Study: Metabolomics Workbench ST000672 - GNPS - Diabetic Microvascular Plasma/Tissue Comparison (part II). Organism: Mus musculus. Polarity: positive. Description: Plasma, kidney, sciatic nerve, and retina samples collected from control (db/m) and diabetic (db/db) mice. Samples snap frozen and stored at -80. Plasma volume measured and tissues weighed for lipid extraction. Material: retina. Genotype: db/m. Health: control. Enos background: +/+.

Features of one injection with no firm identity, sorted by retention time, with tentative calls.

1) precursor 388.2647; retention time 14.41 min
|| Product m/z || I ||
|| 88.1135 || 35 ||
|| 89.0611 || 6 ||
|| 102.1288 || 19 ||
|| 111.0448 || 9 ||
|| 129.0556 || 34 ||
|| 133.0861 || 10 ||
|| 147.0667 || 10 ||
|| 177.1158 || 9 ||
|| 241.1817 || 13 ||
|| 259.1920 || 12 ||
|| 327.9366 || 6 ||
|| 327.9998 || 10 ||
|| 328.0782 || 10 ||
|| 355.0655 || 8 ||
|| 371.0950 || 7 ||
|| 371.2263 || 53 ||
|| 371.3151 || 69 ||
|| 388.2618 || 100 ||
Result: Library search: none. No formula scored well. Fragments with one fitting formula: 129.0556 C6H9O3+, 111.0448 C6H7O2+, 102.1288 C6H16N+.

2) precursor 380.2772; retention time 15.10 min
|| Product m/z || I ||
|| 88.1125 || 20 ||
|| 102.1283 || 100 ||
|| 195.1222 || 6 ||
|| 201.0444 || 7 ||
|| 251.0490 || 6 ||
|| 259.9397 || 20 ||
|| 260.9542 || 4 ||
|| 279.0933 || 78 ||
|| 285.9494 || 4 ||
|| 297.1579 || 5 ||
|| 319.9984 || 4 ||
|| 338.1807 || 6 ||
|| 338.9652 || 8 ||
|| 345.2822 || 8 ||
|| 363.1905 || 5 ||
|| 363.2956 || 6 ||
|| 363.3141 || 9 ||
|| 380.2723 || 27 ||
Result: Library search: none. No formula scored well. Fragments with one fitting formula: 102.1283 C6H16N+, 88.1125 C5H14N+.

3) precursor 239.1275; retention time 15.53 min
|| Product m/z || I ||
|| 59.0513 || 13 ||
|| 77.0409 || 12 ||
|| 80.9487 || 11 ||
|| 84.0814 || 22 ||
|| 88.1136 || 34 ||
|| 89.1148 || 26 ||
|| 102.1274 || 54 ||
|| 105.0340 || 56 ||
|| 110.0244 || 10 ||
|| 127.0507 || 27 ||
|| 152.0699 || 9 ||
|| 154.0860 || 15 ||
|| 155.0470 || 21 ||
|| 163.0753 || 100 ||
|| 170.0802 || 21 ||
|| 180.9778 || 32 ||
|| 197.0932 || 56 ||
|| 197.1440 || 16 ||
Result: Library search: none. No formula scored well. Fragments with one fitting formula: 102.1274 C6H16N+, 84.0814 C5H10N+. Commonly read as 84.0814 (lysine or pipecolate immonium), though other structures fit.
